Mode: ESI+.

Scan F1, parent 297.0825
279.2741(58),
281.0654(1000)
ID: Likely siloxane background ion. A better scan would help confirm this. Estimated probability 0.93. RT = 34.0 min Energy setting: 35.

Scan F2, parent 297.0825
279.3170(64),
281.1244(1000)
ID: Likely siloxane background ion. A better scan would help confirm this. Estimated probability 0.93. RT = 34.0 min Energy setting: 35.

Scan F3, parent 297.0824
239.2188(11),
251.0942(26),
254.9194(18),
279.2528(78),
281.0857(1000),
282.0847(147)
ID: Likely siloxane background ion. A better scan would help confirm this. Estimated probability 0.93. RT = 34.1 min Energy setting: 35.

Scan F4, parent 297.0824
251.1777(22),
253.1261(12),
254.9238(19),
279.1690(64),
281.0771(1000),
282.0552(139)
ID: Likely siloxane background ion. A better scan would help confirm this. Estimated probability 0.93. RT = 34.1 min Energy setting: 35.

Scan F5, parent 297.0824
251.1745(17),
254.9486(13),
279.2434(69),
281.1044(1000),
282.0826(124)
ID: Likely siloxane background ion. A better scan would help confirm this. Estimated probability 0.93. RT = 34.2 min Energy setting: 35.

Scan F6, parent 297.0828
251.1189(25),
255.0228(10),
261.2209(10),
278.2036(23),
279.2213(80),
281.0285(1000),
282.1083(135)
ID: Likely siloxane background ion. A better scan would help confirm this. Estimated probability 0.93. RT = 34.2 min Energy setting: 35.

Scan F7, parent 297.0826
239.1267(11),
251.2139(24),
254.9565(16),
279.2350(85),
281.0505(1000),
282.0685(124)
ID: Likely siloxane background ion. A better scan would help confirm this. Estimated probability 0.93. RT = 34.3 min Energy setting: 35.

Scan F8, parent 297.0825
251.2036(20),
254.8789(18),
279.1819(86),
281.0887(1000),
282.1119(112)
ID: Likely siloxane background ion. A better scan would help confirm this. Estimated probability 0.93. RT = 34.3 min Energy setting: 35.

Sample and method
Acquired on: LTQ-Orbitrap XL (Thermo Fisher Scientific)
Sample metadata: blank injection
Project: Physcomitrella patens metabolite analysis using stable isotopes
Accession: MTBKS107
